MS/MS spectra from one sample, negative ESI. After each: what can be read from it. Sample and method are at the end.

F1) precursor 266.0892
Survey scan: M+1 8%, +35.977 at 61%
266.0893	20	C10H12N5O4- (precursor)
134.0462	100	C5H4N5- deprotonated adenine
Call: [M-H]- of C10H13N5O4, probably Adenosine, Nc1ncnc2c1ncn2C1OC(CO)C(O)C1O. RT = 2.2 min Energy setting: 30.
Structure candidates for C10H13N5O4 [M-H]-, most likely first: Adenosine, Nc1ncnc2c1ncn2C1OC(CO)C(O)C1O 79%; none of these 21%

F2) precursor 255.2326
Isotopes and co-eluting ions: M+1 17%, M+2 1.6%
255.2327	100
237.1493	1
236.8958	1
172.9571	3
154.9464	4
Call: Ion formula C16H31O2-; adduct and structure open. RT = 2.2 min Energy setting: 30.

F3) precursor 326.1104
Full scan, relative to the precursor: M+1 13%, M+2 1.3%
266.0893	4
134.0462	100	C5H4N5- deprotonated adenine
59.0127	4	C2H3O2-
Call: [M+CH3COO]- of C10H13N5O4, probably Adenosine, Nc1ncnc2c1ncn2C1OC(CO)C(O)C1O. Class: Purine nucleosides. RT = 2.2 min Energy setting: 30.
Structure candidates for C10H13N5O4 [M+CH3COO]-, most likely first: Adenosine, Nc1ncnc2c1ncn2C1OC(CO)C(O)C1O 72%; none of these 28%

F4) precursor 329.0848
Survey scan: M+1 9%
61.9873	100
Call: No annotation. RT = 2.2 min Energy setting: 30.

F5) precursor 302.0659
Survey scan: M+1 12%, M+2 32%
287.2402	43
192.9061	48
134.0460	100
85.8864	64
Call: [M+Cl]- of C10H13N5O4; best candidate, uncertain: Adenosine, Nc1ncnc2c1ncn2C1OC(CO)C(O)C1O. RT = 2.3 min Energy setting: 30.

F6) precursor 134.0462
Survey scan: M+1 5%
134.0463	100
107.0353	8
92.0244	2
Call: Reads as inorganic or metal-containing ion. A better scan would help confirm this. RT = 2.3 min Energy setting: 30.

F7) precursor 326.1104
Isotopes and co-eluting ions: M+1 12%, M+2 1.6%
266.0892	4
134.0462	100	C5H4N5- deprotonated adenine
59.0127	5	C2H3O2-
Call: [M+CH3COO]- of C10H13N5O4, probably Adenosine, Nc1ncnc2c1ncn2C1OC(CO)C(O)C1O. Class: Purine nucleosides. RT = 2.3 min Energy setting: 30.
Structure candidates for C10H13N5O4 [M+CH3COO]-, most likely first: Adenosine, Nc1ncnc2c1ncn2C1OC(CO)C(O)C1O 72%; none of these 28%

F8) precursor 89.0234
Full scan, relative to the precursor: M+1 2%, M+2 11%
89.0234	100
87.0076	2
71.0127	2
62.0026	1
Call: Ion C3H5O3-, likely [M-H]- of C3H6O3; structure open. RT = 2.3 min Energy setting: 30.

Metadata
Source: Mus musculus
Instrument: Thermo Q Exactive HF-X Orbitrap
Preparation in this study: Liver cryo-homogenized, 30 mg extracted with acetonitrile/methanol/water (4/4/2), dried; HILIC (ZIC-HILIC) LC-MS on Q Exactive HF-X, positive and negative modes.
Treatment: fed (control)
Material: Liver
Extract: acetonitrile/methanol/water 4/4/2
Genotype: wild type
Method: HILIC negative mode
Project: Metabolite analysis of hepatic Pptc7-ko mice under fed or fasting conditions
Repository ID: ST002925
